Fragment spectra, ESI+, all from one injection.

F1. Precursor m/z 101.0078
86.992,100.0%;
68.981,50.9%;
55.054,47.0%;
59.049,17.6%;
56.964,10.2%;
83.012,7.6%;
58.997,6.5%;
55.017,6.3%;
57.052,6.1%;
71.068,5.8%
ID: Probably not a sample metabolite as such: magnesium adduct ion, MgC2H5O3+. RT = 350 s

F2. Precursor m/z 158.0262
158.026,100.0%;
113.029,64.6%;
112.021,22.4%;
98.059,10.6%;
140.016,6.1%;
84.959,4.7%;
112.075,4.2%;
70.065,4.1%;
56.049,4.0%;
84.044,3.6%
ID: [M+H]+ of C6H7NO2S; best candidate, uncertain: Cc1ncsc1CC(=O)O. RT = 350 s.
Peak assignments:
56.049: C3H6N+
70.065: C4H8N+ (loss of C2O2S)
84.044: C4H6NO+ (loss of C2H2OS)
98.059: C5H8NO+ (loss of COS)
112.021: C5H6NS+ (loss of CH2O2)
140.016: C6H6NOS+ (loss of H2O)
158.026: precursor
Chance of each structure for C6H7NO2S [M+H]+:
Cc1ncsc1CC(=O)O, p=0.68
something else, p=0.32

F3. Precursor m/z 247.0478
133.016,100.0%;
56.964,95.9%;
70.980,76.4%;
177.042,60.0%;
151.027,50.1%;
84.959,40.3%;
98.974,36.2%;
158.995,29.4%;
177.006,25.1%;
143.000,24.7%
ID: Probably not a sample metabolite as such: calcium adduct ion, CaC8H15O6+. RT = 350 s

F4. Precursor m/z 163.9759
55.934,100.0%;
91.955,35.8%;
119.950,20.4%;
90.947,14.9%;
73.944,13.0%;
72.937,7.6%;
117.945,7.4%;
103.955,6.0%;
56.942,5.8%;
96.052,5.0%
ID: Likely inorganic or metal-containing ion. RT = 351 s

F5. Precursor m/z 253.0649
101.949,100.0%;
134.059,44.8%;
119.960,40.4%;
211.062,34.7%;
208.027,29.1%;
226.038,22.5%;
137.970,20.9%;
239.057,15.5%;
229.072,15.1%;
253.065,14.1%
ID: No annotation. RT = 351 s

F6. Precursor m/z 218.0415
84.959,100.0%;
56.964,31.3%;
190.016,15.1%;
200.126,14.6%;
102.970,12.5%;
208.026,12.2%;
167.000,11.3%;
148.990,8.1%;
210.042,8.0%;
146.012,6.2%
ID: Ion formula probably C9H9NNaO4+. This ion alone may not settle the call. RT = 351 s

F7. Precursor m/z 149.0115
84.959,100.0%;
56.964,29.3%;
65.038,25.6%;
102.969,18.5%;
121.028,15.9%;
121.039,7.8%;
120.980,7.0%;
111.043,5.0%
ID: Mass differences fit C2H6O to 102.969. RT = 351 s

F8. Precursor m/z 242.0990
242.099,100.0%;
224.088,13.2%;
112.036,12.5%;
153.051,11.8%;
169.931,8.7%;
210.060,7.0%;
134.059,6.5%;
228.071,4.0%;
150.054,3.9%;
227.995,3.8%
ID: Likely pantothenic acid, CC(C)(CO)C(O)C(=O)NCCC(=O)O (C9H17NO5, [M+Na]+). Class: Organooxygen compounds. RT = 352 s.
Peak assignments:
112.036: C3H7NNaO2+
134.059: C8H8NO+
150.054: C8H8NO2+ (loss of CH9NaO3)
153.051: C6H10NaO3+ (loss of C3H7NO2)
224.088: C9H15NNaO4+ (loss of H2O)
242.099: precursor
Chance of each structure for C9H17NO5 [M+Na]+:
pantothenic acid, CC(C)(CO)C(O)C(=O)NCCC(=O)O, p=0.73
CC(C)(CO)C(O)C(=O)OCCC(N)=O, p=0.04
something else, p=0.23

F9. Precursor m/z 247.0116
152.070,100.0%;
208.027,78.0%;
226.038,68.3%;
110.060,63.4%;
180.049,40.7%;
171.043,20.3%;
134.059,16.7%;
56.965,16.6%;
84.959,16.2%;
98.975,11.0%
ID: Probably not a sample metabolite as such: calcium adduct ion, CaC8H10NO4Na+. RT = 352 s

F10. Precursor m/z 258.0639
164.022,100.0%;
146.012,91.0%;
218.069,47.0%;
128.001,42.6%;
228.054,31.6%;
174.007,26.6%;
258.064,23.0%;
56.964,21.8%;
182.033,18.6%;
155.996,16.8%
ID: Probably not a sample metabolite as such: calcium adduct ion, CaC9H16NO5+. RT = 352 s

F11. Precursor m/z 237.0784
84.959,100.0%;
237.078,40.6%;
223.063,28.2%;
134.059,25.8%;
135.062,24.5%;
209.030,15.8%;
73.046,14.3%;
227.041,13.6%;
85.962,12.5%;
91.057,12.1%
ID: Likely siloxane background ion. This scan alone may not settle the call. RT = 352 s

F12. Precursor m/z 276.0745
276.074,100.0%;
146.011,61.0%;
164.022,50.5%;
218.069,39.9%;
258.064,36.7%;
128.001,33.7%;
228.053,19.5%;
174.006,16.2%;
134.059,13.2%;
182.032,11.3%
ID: Likely metal adduct ion. RT = 352 s

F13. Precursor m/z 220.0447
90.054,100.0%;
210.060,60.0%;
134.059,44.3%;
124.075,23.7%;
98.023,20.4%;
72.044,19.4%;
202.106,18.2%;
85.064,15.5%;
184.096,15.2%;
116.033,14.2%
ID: By mass alone: 116.033 C4H6NO3+, 98.023 C4H4NO2+, 90.054 C3H8NO2+, 72.044 C3H6NO+. RT = 353 s

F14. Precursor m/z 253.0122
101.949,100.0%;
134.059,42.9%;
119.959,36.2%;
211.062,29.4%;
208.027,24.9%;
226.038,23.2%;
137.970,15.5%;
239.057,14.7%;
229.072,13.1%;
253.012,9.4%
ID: Probably not a sample metabolite as such: calcium adduct ion, CaC8H9N2O5+. RT = 353 s

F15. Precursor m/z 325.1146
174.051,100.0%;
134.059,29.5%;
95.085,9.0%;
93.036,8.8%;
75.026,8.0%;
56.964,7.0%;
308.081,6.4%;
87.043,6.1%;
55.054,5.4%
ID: [2M+Na]+ of C8H9NO2; best candidate, uncertain: Acetaminophen, CC(=O)Nc1ccc(O)cc1. This ion alone may not settle the call. RT = 353 s.
Peak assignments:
55.054: C4H7+
87.043: C4H7O2+
95.085: C7H11+
134.059: C8H8NO+
174.051: C8H9NNaO2+

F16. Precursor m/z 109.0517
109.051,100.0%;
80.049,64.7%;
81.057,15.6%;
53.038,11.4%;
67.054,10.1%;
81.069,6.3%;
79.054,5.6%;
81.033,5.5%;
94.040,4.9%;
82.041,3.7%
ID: Mass differences fit CO to 81.057. By mass alone: 81.033 C5H5O+, 80.049 C5H6N+, 79.054 C6H7+, 67.054 C5H7+, 53.038 C4H5+. RT = 353 s

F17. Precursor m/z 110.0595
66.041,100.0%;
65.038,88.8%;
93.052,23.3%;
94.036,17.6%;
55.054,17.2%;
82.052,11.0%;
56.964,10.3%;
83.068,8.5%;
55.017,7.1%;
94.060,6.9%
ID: Composition C6H8NO+; not identified further. Some main peaks are unassigned, so the spectrum may be mixed. RT = 353 s

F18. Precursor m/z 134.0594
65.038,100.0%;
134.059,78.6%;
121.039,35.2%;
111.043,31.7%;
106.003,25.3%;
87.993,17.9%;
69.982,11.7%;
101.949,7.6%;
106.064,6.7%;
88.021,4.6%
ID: [M+H-H2O]+ of C8H9NO2; best candidate, uncertain: Acetaminophen, CC(=O)Nc1ccc(O)cc1. RT = 353 s.
Peak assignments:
65.038: C5H5+ (loss of C3H3NO)
106.064: C7H8N+ (loss of CO)
134.059: precursor
Chance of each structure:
Acetaminophen, CC(=O)Nc1ccc(O)cc1 as [M+H-H2O]+, p=0.62
2-Methylbenzoxazole, Cc1nc2ccccc2o1 as [M+H]+, p=0.05
3-Acetamidophenol, CC(=O)Nc1cccc(O)c1 as [M+H-H2O]+, p=0.05
something else, p=0.28

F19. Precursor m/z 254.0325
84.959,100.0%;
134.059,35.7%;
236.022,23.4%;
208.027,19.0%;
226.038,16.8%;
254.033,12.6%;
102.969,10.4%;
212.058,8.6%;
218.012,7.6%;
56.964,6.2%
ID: Probably not a sample metabolite as such: calcium adduct ion, CaC9H12NO5+. RT = 354 s

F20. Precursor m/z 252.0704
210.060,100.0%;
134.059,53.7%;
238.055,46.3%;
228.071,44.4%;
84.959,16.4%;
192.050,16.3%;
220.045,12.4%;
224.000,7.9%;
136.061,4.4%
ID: Mass differences fit CH4O to 220.045, C2H2O to 210.060, C2H4O2 to 192.050. Tentative formulas, best first: C9H18NO3S2+ (score 0.23, explains 68%). RT = 354 s

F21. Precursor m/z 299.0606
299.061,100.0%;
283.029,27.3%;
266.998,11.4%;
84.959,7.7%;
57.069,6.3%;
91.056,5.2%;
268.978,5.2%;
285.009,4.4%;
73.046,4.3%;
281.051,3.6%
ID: By mass alone: 57.069 C4H9+. RT = 355 s

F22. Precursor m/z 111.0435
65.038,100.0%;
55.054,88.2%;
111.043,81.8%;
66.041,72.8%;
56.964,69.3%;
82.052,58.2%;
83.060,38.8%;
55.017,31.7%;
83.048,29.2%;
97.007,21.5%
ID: Ion C6H7O2+, likely [M+H]+ of C6H6O2; structure open. RT = 355 s

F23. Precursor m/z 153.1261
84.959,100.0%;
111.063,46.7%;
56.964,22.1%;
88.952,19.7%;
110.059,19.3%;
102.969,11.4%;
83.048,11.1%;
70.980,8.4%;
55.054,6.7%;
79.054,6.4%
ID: Ion C10H17O+, likely [M+H]+ of C10H16O; structure open. Some main peaks are unassigned, so the spectrum may be mixed. RT = 355 s

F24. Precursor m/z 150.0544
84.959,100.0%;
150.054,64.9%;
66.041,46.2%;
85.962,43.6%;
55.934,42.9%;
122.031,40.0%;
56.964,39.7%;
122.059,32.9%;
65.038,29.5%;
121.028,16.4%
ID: Ion formula probably C8H8NO2+. Some main peaks are unassigned, so the spectrum may be mixed. RT = 356 s

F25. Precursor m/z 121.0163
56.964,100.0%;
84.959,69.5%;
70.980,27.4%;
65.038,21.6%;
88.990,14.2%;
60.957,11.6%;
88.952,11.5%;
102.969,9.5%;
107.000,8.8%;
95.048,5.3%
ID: Probably not a sample metabolite as such: calcium adduct ion, CaC2H9O3+. RT = 356 s

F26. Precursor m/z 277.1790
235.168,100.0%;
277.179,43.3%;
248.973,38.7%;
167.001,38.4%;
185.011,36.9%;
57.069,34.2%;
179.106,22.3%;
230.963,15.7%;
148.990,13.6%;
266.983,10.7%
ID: Ion formula probably C17H25O3+. This scan alone may not settle the call. RT = 356 s.
Peak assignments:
57.069: C4H9+
179.106: C11H15O2+ (loss of C6H10O)
235.168: C15H23O2+ (loss of C2H2O)
277.179: precursor
Chance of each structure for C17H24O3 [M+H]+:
cyclandelate, CC1CC(OC(=O)C(O)c2ccccc2)CC(C)(C)C1, p=0.29
CC(C)(C)OC(=O)OC1CC2CC1C1C3C=CC(C3)C21, p=0.07
CC1(OCOC(=O)C2CC3C=CC2C3)CC2CCC1C2, p=0.04
something else, p=0.60

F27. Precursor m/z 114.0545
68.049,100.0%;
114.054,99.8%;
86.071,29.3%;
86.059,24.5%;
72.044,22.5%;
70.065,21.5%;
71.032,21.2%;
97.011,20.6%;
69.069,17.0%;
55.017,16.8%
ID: Ion C5H8NO2+, likely [M+H]+ of C5H7NO2; structure open. RT = 356 s.
Peak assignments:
55.017: C3H3O+ (loss of C2H5NO)
68.049: C4H6N+ (loss of CH2O2)
70.065: C4H8N+ (loss of CO2)
72.044: C3H6NO+ (loss of C2H2O)
86.059: C4H8NO+ (loss of CO)
114.054: precursor

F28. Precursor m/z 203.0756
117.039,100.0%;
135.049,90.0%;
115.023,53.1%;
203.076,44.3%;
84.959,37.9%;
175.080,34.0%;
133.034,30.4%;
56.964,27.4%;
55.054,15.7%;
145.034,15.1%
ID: Mass differences fit CO to 175.080. RT = 357 s

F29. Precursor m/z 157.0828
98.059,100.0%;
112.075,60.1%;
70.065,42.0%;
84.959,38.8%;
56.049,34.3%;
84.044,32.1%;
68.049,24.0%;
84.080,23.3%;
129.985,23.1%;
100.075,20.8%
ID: By mass alone: 112.075 C6H10NO+, 100.075 C5H10NO+, 98.059 C5H8NO+, 84.080 C5H10N+, 84.044 C4H6NO+. RT = 357 s

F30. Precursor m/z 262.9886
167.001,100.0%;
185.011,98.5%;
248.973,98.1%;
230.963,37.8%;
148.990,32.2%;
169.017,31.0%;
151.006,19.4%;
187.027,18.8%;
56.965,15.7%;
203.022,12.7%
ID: Mass differences fit CH4O to 230.963. Tentative formulas, best first: C5H13O6P2S+ (score 0.37, explains 79%). RT = 358 s

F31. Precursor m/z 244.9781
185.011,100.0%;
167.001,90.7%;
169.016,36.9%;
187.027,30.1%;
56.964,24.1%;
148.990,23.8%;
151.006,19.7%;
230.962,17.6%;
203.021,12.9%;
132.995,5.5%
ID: Probably not a sample metabolite as such: calcium adduct ion, CaC7H9O5S+. RT = 358 s

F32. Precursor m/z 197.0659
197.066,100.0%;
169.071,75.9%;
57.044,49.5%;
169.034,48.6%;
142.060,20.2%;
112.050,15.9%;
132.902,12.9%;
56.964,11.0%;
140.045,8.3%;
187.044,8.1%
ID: [M+H]+ of C7H8N4O3; best candidate, uncertain: 1,3-dimethyluric acid, Cn1c(=O)c2[nH]c(=O)[nH]c2n(C)c1=O. RT = 358 s.
Peak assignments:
57.044: C2H5N2+
112.050: C4H6N3O+ (loss of C3H3NO2)
140.045: C5H6N3O2+ (loss of C2H3NO)
142.060: C5H8N3O2+ (loss of C2HNO)
169.034: C5H5N4O3+ (loss of C2H4)
169.071: C6H9N4O2+ (loss of CO)
197.066: precursor
Chance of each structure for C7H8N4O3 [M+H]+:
1,3-dimethyluric acid, Cn1c(=O)c2[nH]c(=O)[nH]c2n(C)c1=O, p=0.59
1,9-dimethyluric acid, Cn1c(=O)[nH]c2c([nH]c(=O)n2C)c1=O, p=0.06
1,7-dimethyluric acid, Cn1c(=O)[nH]c2[nH]c(=O)n(C)c2c1=O, p=0.05
something else, p=0.30

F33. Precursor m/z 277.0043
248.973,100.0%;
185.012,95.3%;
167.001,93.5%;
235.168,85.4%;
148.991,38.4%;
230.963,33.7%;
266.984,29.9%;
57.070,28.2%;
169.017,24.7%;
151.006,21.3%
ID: Likely metal adduct ion. RT = 358 s

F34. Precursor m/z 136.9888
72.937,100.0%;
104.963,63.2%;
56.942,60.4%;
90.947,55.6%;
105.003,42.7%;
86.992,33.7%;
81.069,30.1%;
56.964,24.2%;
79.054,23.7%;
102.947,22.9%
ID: Probably not a sample metabolite as such: iron adduct ion, FeC2H9O3+. RT = 358 s

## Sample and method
Organism or sample type: Homo sapiens
Mass spectrometer: Orbitrap Fusion Lumos
Preparation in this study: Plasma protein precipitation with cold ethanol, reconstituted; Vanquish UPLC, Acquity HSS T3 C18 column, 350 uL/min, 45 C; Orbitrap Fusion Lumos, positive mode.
Material: plasma (NIST RM 8231 suite)
Extract: cold ethanol protein precipitation
Group: suite 2 material A
Method: C18 HSS T3, positive mode
Project: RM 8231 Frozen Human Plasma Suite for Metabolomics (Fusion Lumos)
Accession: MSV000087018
